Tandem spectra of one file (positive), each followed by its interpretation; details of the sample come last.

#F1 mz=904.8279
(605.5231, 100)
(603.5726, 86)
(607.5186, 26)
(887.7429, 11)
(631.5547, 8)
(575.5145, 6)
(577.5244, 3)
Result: Tentative composition C57H110NO6+. A better scan would help confirm this. Estimated probability 0.71. tR 28.4 min.
Assigned peaks: 607.5186 = C37H69NO5+•; 603.5726 = C40H75O3+

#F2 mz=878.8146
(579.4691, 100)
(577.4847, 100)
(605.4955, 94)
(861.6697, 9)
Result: Tentative composition C55H108NO6+. Much of the strong signal is not assigned to this ion. tR 28.5 min.

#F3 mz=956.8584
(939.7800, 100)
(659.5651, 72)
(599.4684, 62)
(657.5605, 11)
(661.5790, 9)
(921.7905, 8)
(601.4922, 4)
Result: Tentative composition C61H114NO6+. Much of the strong signal is not assigned to this ion. tR 28.4 min.

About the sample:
Organism: Homo sapiens
Acquired on: LTQ Velos ETD
This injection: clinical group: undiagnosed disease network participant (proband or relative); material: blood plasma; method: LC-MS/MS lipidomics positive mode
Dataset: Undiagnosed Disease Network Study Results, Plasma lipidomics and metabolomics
